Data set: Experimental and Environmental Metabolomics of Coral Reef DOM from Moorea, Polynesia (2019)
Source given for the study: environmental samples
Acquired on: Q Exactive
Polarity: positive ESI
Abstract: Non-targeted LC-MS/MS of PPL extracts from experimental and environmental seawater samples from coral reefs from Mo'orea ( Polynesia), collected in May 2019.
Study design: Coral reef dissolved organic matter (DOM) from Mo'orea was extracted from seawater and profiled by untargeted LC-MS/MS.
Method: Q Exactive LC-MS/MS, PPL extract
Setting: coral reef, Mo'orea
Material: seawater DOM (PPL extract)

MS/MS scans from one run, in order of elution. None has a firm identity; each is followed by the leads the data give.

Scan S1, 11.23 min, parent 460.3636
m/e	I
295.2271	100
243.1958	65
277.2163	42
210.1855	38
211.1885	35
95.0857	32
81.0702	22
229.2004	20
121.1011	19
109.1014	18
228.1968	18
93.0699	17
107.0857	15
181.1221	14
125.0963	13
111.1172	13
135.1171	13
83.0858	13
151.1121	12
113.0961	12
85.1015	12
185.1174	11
Fragment formulas: 243.1958 C14H27O3+, 210.1855 C13H24NO+, 95.0857 C7H11+, 81.0702 C6H9+. Tentative composition C25H50NO6+.

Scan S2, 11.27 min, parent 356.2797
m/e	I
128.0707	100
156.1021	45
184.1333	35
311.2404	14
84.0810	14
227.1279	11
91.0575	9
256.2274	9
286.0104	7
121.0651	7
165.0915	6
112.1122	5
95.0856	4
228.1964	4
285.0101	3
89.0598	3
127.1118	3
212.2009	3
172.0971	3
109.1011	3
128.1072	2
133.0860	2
Likely formula C20H37NO4 ([M+H]+, ion C20H38NO4+).

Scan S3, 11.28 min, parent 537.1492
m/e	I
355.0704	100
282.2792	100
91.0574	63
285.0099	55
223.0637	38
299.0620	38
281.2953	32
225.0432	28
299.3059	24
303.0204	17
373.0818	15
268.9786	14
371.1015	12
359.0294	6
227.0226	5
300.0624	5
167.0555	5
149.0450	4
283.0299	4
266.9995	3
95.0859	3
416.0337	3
Reads as siloxane background ion.

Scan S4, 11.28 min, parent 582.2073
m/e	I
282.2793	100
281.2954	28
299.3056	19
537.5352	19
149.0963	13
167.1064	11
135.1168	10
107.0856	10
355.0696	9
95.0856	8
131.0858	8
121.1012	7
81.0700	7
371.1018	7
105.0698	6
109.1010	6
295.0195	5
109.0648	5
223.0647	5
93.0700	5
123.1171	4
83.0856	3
Reads as siloxane background ion. This scan alone may not settle the call.

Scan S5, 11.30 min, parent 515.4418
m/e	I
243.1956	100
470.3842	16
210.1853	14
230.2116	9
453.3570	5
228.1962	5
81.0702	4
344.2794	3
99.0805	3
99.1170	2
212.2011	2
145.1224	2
Mass differences fit C2H7N to 470.3842. Ranked ion formulas (unconfirmed): C29H59N2O5+, score 0.75. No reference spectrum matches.

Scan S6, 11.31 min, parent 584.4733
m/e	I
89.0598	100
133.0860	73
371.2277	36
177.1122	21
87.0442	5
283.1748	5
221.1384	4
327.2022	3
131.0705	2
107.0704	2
[M+NH4]+ of C30H62O9; a weak lead is CCCCCCCCCCCCCCOCCOCCOCCOCCOCCOCCOCCOCCO or something close to it.
Structure candidates for C30H62O9 [M+NH4]+, most likely first: CCCCCCCCCCCCCCOCCOCCOCCOCCOCCOCCOCCOCCO (0.60) | none of these (0.40)

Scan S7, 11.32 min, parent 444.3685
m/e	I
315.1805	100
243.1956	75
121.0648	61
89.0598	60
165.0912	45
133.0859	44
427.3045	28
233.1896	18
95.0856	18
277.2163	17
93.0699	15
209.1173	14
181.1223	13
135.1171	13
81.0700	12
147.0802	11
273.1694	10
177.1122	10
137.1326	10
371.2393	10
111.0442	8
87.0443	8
Tentative composition C25H50NO5+.

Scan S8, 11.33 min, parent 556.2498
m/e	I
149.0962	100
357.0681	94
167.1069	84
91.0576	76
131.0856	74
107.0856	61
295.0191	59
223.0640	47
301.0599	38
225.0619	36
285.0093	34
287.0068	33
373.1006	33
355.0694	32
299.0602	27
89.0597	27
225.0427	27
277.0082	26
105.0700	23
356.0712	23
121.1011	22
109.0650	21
Low-mass fragments fit 167.1069 C10H15O2+, 149.0962 C10H13O+, 131.0856 C10H11+. No confident formula. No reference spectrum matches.

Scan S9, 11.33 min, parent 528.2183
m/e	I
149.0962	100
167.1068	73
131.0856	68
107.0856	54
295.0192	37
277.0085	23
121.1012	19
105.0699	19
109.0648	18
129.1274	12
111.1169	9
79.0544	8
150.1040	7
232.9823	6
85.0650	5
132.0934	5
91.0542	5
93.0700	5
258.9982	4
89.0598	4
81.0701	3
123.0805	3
Low-mass fragments fit 167.1068 C10H15O2+, 149.0962 C10H13O+, 131.0856 C10H11+. Ranked ion formulas (unconfirmed): C23H34N3O11+, score 0.31. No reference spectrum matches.

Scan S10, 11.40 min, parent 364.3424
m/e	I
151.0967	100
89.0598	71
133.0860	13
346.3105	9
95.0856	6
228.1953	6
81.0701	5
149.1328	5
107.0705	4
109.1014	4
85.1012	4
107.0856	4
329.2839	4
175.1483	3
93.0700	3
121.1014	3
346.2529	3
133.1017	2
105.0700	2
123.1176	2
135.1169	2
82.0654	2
Main product ions: 151.0967 C6H15O4+, 95.0856 C7H11+, 81.0701 C6H9+. Likely formula C20H42O4 ([M+NH4]+, ion C20H46NO4+).
Structure candidates for C20H42O4 [M+NH4]+, most likely first: 2-[2-(2-tetradecoxyethoxy)ethoxy]ethanol, CCCCCCCCCCCCCCOCCOCCOCCO (0.26) | 2-[2-(2-tetradecan-2-yloxyethoxy)ethoxy]ethanol, CCCCCCCCCCCCC(C)OCCOCCOCCO (0.06) | none of these (0.68)

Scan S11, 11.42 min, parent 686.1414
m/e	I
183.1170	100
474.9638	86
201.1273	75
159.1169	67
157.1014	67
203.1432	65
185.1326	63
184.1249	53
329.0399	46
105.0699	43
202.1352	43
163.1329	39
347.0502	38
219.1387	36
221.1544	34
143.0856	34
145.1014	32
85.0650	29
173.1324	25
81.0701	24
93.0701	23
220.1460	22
Low-mass fragments fit 159.1169 C12H15+, 157.1014 C12H13+, 105.0699 C8H9+. No confident formula. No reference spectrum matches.

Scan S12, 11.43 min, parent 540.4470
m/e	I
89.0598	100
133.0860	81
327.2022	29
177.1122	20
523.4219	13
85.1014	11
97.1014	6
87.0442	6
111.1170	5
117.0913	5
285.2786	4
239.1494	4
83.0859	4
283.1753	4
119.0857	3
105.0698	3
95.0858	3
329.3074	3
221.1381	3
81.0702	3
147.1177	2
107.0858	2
Fragment formulas: 523.4219 C28H59O8+, 327.2022 C14H31O8+, 85.1014 C6H13+. [M+NH4]+ of C28H58O8; a weak lead is CCCCCCCCCCCCCCOCCOCCOCCOCCOCCOCCOCCO or something close to it. Likely class: Organooxygen compounds.
Structure candidates for C28H58O8 [M+NH4]+, most likely first: CCCCCCCCCCCCCCOCCOCCOCCOCCOCCOCCOCCO (0.58) | none of these (0.42)

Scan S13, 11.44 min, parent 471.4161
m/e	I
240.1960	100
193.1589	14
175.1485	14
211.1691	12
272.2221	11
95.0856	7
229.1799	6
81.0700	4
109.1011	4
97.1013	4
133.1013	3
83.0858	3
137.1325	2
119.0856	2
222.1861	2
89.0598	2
Low-mass fragments fit 95.0856 C7H11+. Ranked ion formulas (unconfirmed): C27H55N2O4+, score 0.72. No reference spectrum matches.

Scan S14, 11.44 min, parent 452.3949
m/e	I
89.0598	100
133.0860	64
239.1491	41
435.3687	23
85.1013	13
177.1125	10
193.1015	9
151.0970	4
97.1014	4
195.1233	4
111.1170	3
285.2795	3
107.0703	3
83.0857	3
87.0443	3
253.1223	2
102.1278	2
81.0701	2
Mass differences fit NH3 to 435.3687. Likely CCCCCCCCCCCCCCOCCOCCOCCOCCOCCO or a close isomer (C24H50O6, [M+NH4]+). Likely class: Organooxygen compounds.
Structure candidates for C24H50O6 [M+NH4]+, most likely first: CCCCCCCCCCCCCCOCCOCCOCCOCCOCCO (0.73) | none of these (0.27)

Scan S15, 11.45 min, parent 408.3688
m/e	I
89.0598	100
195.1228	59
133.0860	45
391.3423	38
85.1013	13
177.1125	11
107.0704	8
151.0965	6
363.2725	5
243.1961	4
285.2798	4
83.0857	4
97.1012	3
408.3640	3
Mass differences fit NH3 to 391.3423. [M+NH4]+ of C22H46O5; a weak lead is 2-[2-[2-(2-tetradecoxyethoxy)ethoxy]ethoxy]ethanol, CCCCCCCCCCCCCCOCCOCCOCCOCCO or something close to it. Likely class: Organooxygen compounds.
Structure candidates for C22H46O5 [M+NH4]+, most likely first: 2-[2-[2-(2-tetradecoxyethoxy)ethoxy]ethoxy]ethanol, CCCCCCCCCCCCCCOCCOCCOCCOCCO (0.68) | none of these (0.32)

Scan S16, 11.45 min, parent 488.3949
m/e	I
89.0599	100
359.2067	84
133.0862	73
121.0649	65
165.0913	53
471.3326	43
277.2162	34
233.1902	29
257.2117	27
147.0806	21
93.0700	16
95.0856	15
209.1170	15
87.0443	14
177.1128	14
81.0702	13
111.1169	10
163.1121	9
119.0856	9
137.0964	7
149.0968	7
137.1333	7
Tentative composition C27H54NO6+. This scan alone may not settle the call.

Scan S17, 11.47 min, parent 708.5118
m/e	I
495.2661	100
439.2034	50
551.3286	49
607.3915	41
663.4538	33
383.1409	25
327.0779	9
Reads as siloxane background ion. This scan alone may not settle the call.

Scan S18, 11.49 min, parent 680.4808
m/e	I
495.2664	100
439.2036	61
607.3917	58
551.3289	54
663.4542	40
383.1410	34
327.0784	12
Mass differences fit NH3 to 663.4542. [M+NH4]+ of C42H63O4P, probably Tris(2,4-di-tert-butylphenyl)phosphate, CC(C)(C)c1ccc(OP(=O)(Oc2ccc(C(C)(C)C)cc2C(C)(C)C)Oc2ccc(C(C)(C)C)cc2C(C)(C)C)c(C(C)(C)C)c1. Likely class: Organic phosphoric acids and derivatives.
Structure candidates for C42H63O4P [M+NH4]+, most likely first: Tris(2,4-di-tert-butylphenyl)phosphate, CC(C)(C)c1ccc(OP(=O)(Oc2ccc(C(C)(C)C)cc2C(C)(C)C)Oc2ccc(C(C)(C)C)cc2C(C)(C)C)c(C(C)(C)C)c1 (0.84) | none of these (0.16)

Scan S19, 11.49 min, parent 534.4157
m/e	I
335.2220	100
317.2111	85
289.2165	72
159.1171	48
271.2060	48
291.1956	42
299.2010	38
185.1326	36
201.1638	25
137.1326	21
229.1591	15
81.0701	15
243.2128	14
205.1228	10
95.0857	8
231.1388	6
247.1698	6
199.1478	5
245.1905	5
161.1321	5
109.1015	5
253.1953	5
Tentative composition C32H56NO5+. This scan alone may not settle the call.

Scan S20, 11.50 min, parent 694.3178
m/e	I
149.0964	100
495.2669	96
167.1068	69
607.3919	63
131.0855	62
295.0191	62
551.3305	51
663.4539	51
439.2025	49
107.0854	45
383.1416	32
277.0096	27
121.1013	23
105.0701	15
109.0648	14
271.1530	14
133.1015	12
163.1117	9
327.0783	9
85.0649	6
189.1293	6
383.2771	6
Low-mass fragments fit 167.1068 C10H15O2+, 149.0964 C10H13O+, 131.0855 C10H11+. No confident formula. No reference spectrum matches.

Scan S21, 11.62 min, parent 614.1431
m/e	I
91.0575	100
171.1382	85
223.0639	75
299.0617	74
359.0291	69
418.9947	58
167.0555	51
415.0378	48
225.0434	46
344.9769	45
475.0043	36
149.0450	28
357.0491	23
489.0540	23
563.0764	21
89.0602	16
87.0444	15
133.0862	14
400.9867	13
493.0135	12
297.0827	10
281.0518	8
Reads as siloxane background ion. This scan alone may not settle the call.

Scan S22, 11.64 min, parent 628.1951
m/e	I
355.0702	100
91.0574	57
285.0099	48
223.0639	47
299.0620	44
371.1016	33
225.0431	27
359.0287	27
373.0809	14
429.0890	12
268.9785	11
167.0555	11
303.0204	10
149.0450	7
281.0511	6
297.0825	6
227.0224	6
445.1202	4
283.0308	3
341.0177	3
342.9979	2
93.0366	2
Reads as siloxane background ion.
